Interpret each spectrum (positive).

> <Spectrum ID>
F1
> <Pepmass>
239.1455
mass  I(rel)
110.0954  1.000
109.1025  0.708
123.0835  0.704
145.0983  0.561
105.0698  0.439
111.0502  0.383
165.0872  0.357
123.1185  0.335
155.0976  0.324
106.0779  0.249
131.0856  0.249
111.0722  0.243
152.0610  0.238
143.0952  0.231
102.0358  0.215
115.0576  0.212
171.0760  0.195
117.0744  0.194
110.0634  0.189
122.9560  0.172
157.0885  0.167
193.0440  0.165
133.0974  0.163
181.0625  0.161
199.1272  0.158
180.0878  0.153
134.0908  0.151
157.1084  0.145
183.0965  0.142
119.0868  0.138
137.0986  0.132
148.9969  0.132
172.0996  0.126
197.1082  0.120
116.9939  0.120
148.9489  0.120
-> Small ions: 105.0698 C8H9+. No confident formula. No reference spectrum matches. Retention time: 1971 s.

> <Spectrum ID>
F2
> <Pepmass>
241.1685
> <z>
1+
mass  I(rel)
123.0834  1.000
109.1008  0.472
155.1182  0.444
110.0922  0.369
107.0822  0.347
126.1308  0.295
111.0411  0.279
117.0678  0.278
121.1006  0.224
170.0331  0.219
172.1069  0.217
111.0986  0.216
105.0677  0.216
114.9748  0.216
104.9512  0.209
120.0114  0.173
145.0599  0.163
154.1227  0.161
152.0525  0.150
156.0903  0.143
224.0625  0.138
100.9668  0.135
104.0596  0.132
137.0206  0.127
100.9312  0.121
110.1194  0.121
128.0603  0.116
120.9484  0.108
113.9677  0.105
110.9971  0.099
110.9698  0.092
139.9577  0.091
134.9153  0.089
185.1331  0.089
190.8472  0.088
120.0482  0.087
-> No confident formula. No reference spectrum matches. Retention time: 1973 s.

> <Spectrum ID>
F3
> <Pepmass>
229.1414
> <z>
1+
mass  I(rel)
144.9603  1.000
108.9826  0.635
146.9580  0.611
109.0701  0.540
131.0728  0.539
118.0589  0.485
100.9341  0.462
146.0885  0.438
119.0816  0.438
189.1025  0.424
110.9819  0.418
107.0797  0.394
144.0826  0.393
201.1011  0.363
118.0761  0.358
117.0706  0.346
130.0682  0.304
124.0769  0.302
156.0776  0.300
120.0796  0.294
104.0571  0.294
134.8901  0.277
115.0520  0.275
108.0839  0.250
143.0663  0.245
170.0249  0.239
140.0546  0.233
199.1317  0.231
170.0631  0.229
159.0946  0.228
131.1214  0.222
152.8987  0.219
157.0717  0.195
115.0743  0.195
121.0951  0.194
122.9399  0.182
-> Precursor loses CH2O to 199.1317. No confident formula. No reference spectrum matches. Retention time: 1976 s.

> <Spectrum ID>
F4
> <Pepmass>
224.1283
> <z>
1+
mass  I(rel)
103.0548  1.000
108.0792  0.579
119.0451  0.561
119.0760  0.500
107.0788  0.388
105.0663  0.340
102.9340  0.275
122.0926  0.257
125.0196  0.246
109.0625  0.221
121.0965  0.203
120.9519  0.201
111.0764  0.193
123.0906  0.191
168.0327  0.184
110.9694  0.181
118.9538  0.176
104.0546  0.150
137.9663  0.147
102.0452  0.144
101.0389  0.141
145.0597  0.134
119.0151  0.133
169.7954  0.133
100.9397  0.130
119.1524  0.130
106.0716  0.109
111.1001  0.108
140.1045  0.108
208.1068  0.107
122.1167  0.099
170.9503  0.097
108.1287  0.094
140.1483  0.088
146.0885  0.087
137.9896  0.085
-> Best ion formula, uncertain: C12H18NO3+. Some main peaks are unassigned, so the spectrum may be mixed. Retention time: 1982 s.

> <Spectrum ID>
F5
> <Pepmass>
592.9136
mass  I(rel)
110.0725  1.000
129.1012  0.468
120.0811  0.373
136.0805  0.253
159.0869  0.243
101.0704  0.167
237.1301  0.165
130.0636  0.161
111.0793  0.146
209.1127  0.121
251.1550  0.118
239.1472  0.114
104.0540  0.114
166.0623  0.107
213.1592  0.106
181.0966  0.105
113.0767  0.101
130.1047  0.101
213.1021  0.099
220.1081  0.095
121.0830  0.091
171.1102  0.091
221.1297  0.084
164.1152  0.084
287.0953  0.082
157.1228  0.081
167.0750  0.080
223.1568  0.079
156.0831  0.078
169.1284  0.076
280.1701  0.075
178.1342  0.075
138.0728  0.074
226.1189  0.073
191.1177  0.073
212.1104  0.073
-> Small ions: 157.1228 C9H17O2+, 120.0811 C8H10N+. Often a marker: 120.0811 (phenylalanine immonium); isomers are possible. No confident formula. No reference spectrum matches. Retention time: 1989 s.

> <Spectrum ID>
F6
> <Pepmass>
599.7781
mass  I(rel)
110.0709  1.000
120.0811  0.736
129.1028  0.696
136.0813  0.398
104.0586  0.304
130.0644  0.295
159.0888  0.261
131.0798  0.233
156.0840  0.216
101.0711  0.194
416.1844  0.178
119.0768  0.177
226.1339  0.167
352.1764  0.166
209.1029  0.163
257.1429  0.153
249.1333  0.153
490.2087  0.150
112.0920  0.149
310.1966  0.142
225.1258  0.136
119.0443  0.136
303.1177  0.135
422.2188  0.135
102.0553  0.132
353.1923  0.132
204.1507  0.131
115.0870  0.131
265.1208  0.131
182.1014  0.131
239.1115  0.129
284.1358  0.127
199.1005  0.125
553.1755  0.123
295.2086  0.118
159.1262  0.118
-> Small ions: 129.1028 C6H13N2O+, 120.0811 C8H10N+, 115.0870 C5H11N2O+, 110.0709 C5H8N3+, 102.0553 C4H8NO2+, 101.0711 C4H9N2O+. Often a marker: 120.0811 (phenylalanine immonium), 110.0709 (histidine immonium); isomers are possible. No confident formula. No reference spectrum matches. Retention time: 1991 s.

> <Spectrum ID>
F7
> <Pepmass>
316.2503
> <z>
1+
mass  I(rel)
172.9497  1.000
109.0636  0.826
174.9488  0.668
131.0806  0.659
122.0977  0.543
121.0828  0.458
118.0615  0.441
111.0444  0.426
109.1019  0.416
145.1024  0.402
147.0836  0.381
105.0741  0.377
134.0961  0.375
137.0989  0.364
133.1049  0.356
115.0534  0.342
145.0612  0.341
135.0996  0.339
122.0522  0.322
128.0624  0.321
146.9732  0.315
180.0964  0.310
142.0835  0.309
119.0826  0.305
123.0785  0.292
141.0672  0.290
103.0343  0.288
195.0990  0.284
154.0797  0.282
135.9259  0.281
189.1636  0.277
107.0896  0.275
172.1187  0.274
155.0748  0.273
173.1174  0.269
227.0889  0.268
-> Small ions: 173.1174 C9H17O3+, 111.0444 C6H7O2+. No confident formula. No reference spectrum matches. Retention time: 2001 s.

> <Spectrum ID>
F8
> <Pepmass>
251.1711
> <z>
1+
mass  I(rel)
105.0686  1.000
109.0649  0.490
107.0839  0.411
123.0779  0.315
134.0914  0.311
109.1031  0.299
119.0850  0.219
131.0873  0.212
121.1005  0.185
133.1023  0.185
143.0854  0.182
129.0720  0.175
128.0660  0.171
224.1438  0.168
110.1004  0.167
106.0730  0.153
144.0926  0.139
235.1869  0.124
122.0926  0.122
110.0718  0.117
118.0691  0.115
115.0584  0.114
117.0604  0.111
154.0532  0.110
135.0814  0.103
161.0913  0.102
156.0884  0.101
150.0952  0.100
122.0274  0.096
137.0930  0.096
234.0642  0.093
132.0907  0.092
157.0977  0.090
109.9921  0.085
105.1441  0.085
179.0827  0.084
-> No confident formula. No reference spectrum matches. Retention time: 2002 s.

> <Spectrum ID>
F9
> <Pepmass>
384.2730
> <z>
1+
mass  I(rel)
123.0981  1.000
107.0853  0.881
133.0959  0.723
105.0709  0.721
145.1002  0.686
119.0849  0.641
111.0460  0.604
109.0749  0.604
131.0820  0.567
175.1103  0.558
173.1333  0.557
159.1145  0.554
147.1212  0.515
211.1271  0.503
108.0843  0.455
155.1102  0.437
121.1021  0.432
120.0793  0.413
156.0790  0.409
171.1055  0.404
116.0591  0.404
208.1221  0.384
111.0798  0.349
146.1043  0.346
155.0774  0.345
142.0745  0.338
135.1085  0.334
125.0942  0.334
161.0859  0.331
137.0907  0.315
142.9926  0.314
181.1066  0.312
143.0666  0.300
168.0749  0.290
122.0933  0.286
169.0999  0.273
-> Small ions: 131.0820 C5H11N2O2+, 107.0853 C8H11+. No confident formula. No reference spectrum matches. Retention time: 2007 s.

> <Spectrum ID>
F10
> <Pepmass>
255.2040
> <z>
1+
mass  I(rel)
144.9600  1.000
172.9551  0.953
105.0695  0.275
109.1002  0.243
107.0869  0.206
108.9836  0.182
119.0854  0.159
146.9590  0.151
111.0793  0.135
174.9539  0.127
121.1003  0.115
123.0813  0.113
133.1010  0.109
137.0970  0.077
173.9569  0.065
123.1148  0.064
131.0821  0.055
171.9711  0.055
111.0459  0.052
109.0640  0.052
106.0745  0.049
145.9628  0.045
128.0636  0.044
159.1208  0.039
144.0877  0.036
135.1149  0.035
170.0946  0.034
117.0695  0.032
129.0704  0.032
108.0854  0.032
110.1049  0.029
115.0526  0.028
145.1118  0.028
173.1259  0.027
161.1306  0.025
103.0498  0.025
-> No confident formula. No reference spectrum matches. Retention time: 2013 s.

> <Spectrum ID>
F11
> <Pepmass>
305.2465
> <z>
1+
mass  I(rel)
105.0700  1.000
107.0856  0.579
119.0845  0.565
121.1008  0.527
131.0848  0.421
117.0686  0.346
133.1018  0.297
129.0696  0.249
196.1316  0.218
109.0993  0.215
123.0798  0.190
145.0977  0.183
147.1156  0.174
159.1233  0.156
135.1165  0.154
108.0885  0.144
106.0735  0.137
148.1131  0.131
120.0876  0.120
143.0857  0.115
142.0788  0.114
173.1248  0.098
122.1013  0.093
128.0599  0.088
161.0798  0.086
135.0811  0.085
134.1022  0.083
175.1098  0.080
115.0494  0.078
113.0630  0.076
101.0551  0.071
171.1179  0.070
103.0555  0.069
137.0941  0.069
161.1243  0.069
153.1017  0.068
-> Small ions: 135.1165 C10H15+, 107.0856 C8H11+, 105.0700 C8H9+. No confident formula. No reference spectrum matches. Retention time: 2015 s.

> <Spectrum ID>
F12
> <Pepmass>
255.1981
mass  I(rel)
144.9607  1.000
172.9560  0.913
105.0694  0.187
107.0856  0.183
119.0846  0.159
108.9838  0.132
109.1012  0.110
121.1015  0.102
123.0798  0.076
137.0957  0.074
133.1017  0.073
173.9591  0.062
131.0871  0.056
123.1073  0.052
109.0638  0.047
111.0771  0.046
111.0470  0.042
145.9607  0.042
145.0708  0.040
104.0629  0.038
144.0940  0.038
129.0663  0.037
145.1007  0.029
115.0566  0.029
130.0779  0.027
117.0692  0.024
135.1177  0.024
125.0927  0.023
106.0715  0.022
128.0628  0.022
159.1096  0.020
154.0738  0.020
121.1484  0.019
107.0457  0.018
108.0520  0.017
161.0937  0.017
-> No confident formula. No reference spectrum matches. Retention time: 2023 s.

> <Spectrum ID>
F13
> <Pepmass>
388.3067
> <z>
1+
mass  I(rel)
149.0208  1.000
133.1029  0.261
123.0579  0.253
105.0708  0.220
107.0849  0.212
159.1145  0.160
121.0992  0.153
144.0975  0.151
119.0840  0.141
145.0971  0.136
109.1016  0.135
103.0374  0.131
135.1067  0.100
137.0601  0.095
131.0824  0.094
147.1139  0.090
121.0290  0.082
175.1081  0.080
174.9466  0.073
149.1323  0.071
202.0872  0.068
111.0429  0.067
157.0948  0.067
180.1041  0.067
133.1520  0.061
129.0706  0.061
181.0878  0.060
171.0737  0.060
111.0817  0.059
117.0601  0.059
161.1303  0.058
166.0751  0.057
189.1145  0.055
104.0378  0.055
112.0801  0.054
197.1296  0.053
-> Small ions: 149.1323 C11H17+, 145.0971 C6H13N2O2+, 137.0601 C8H9O2+, 109.1016 C8H13+. No confident formula. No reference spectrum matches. Retention time: 2024 s.

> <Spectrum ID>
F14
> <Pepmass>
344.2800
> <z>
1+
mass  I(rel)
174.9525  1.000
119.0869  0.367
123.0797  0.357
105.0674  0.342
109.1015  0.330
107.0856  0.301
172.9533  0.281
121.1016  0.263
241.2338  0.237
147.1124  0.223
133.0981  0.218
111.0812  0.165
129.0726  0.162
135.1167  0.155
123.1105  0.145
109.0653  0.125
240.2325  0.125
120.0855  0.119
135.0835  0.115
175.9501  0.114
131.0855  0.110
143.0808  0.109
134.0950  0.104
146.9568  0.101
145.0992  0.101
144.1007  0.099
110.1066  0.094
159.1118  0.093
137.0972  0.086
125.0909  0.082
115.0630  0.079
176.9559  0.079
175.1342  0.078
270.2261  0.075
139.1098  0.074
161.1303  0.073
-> Best ion formula, uncertain: C19H38NO4+. This scan alone may not settle the call. Some main peaks are unassigned, so the spectrum may be mixed. Retention time: 2025 s.

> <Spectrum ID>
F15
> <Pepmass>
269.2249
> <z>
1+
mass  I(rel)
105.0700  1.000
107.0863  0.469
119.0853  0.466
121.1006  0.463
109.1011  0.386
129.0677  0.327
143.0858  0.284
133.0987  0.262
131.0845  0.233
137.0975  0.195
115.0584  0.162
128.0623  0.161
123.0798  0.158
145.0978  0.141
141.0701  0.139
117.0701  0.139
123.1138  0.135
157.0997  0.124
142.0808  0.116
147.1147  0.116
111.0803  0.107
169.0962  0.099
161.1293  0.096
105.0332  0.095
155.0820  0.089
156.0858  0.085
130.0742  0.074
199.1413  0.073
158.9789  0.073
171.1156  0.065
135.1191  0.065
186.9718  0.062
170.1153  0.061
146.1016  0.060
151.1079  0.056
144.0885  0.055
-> Small ions: 155.0820 C7H11N2O2+, 143.0858 C11H11+, 141.0701 C11H9+, 119.0853 C9H11+, 117.0701 C9H9+, 109.1011 C8H13+, 105.0700 C8H9+. No confident formula. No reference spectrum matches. Retention time: 2036 s.

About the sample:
Listed for the study as a whole: rat, mouse
MS platform: 6530 QTOF/MS
Preparation in this study: Plasma samples from orally dosed animals analysed by LC-MS/MS on an Agilent 6530 QTOF.
Time: 4 h
Material: plasma
Dataset: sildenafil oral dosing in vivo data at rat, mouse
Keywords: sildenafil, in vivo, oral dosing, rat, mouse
